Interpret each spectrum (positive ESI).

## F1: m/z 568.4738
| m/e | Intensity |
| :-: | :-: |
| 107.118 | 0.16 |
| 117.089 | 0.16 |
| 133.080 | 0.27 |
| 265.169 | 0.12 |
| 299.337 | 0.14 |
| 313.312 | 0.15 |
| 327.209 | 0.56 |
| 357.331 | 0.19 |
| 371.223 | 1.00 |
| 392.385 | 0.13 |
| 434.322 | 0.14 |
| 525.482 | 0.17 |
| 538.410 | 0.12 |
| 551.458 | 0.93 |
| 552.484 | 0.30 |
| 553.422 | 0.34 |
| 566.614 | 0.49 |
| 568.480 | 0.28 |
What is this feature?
Best ion formula, uncertain: C30H66NO8+. This spectrum alone may not be enough to confirm it. Some main peaks are unassigned, so the spectrum may be mixed. tR 12.0 min.

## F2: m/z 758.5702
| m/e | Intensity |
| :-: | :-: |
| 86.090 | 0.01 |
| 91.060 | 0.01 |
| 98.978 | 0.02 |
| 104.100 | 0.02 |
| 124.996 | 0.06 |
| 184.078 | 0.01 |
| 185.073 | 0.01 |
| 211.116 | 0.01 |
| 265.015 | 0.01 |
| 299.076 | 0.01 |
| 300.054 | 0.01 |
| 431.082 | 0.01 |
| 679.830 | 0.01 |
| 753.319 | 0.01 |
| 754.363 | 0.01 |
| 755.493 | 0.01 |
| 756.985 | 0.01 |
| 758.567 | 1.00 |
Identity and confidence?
Best ion formula, uncertain: C42H81NO8P+. A better scan would help confirm this. tR 12.2 min.

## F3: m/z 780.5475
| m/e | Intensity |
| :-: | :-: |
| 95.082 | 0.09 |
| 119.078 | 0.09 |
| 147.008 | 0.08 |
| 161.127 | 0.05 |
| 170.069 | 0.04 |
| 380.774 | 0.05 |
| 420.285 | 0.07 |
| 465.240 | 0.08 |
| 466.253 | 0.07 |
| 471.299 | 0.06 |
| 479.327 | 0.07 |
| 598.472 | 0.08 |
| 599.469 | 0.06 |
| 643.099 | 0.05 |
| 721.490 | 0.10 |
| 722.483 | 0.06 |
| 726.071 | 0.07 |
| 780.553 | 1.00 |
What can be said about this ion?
Best ion formula, uncertain: C44H79NO8P+. Confidence 0.65. tR 12.7 min.
Assigned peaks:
465.240 C25H38O6P+
466.253 C21H41NO8P+
471.299 C28H41NO5+•
479.327 C28H48O4P+
722.483 C41H71O8P+•
780.553 C44H79NO8P+ (precursor)

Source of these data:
Sample origin: Homo sapiens
Instrument: micrOTOF-Q II
Study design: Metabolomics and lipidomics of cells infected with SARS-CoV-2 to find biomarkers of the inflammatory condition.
Run details: method: HPLC-MS, micrOTOF-Q II
Study: Study on the metabolomics and lipidomics approach of cells infected by SARS-CoV-2 virus (Brazil)
